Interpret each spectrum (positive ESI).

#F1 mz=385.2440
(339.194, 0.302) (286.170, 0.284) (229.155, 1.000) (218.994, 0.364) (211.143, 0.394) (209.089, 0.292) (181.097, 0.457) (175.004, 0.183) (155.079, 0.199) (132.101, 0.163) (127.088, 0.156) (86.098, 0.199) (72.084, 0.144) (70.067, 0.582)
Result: Best ion formula, uncertain: C18H33N4O5+. Estimated probability 0.58. RT = 9.0 min.
Peak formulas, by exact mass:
339.194 C17H27N2O5+ loss of CH6N2
229.155 C11H21N2O3+ loss of C7H12N2O2
211.143 C11H19N2O2+ loss of C7H14N2O3
209.089 C5H13N4O5+ loss of C13H20
181.097 C9H13N2O2+
132.101 C6H14NO2+

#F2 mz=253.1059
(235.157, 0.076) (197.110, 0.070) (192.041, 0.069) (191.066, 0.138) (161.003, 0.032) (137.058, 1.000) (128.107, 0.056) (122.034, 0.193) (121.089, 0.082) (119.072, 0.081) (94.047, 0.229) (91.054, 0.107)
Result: Losses from the precursor: C6H10O5 to 91.054. By mass alone: 91.054 C7H7+. RT = 9.0 min

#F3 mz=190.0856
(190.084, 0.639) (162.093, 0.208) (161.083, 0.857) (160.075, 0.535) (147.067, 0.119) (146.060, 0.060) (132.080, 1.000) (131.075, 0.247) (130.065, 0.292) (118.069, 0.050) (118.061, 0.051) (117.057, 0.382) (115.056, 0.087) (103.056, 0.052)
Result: Losses from the precursor: CH2O to 160.075, C2H4O2 to 130.065. Ranked ion formulas (unconfirmed): C11H12NO2+ 0.95. Top candidate: [M+H]+ of C11H11NO2. Assuming C11H12NO2+: peaks explained: 160.075 C10H10NO+, 146.060 C9H8NO+, 132.080 C9H10N+, 130.065 C9H8N+. RT = 9.0 min

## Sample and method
Source given for the study: vinegar
Acquired on: Agilent 5977B,  TripleTOF5600
Run details: material: commercial vinegar
Data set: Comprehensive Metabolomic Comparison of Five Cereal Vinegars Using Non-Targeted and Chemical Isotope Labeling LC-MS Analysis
